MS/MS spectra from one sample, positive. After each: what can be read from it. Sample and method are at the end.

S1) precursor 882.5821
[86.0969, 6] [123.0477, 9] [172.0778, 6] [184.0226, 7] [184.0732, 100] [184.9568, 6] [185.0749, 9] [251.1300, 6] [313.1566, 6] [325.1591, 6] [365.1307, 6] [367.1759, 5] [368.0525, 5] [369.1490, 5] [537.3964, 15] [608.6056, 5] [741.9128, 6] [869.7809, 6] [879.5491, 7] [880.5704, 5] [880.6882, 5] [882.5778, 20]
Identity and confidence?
Best ion formula, uncertain: C48H85NO11P+. Confidence 0.57. Elutes at 9.4 min.
Fragment ions: 86.0969 C5H12N+; 313.1566 C16H26O4P+; 325.1591 C24H21O+; 367.1759 C19H27O7+; 368.0525 C15H15NO8P+; 369.1490 C25H21O3+; 882.5778 precursor

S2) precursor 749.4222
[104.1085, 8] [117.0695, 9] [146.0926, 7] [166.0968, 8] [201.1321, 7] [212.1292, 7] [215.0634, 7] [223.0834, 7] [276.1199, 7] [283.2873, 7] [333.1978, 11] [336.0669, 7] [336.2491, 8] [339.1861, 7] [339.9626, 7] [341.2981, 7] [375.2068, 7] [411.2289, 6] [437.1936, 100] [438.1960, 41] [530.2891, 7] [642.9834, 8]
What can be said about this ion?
By mass alone: 166.0968 C8H12N3O+, 117.0695 C9H9+. Elutes at 6.2 min.

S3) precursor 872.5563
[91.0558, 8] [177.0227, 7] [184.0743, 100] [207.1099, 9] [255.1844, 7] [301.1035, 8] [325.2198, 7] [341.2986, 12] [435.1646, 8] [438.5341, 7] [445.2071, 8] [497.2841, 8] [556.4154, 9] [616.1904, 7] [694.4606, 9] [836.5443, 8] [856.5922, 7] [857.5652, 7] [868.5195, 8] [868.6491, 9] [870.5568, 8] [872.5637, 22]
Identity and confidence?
Best ion formula, uncertain: C46H81NO12P+. The selected precursor is its M+2 isotope peak. Confidence 0.54. Elutes at 8.8 min.

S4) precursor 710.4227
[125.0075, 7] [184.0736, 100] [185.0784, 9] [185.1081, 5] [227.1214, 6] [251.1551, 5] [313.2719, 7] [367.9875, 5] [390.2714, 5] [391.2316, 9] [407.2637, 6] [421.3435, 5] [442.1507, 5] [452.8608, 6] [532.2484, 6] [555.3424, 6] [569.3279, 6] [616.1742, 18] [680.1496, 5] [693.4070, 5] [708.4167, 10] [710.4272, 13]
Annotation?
Best ion formula, uncertain: C34H65NO12P+. Confidence 0.57. Elutes at 6.6 min.
Fragment ions: 125.0075 C2H5O6+; 313.2719 C19H37O3+; 391.2316 C19H35O8+; 407.2637 C20H39O8+; 421.3435 C23H50O4P+; 532.2484 C21H43NO12P+ loss of C13H22; 710.4272 precursor

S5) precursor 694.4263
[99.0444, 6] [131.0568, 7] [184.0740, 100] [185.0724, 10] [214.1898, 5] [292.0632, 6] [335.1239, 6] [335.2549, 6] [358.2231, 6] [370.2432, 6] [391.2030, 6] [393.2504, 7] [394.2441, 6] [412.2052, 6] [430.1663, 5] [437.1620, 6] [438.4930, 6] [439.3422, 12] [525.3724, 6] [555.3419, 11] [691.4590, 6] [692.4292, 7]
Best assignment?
By mass alone: 99.0444 C5H7O2+. Elutes at 7.7 min.

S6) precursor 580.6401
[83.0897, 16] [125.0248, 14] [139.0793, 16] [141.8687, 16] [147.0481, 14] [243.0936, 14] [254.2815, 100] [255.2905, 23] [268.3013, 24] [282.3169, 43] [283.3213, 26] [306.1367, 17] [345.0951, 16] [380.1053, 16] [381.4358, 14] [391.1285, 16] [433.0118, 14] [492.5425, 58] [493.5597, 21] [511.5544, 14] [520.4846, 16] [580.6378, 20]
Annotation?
Best ion formula, uncertain: C39H82NO+. This scan alone may not settle the call. Some main peaks are unassigned, so the spectrum may be mixed. Elutes at 12.9 min.

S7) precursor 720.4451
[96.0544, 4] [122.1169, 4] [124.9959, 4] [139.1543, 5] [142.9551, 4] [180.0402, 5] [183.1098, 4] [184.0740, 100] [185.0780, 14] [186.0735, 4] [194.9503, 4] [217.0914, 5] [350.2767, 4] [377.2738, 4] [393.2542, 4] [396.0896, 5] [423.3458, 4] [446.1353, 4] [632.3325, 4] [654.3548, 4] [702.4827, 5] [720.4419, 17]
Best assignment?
Probably PC 28:3;O3, C36H66NO11P, as [M+H]+. Confidence 0.74. Elutes at 7.9 min.
Fragment ions: 393.2542 C23H38O3P+; 423.3458 C26H47O4+; 720.4419 precursor

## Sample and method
Source: Mus musculus
Mass spectrometer: maXis
Study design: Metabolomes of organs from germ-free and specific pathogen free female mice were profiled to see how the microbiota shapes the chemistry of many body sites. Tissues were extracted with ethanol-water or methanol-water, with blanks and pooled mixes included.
Sample metadata: genotype: germ free; sex: female; method: extraction ethanol-water (9:1); C18 positive ESI; health: healthy; extract: ethanol-water (9:1)
Study: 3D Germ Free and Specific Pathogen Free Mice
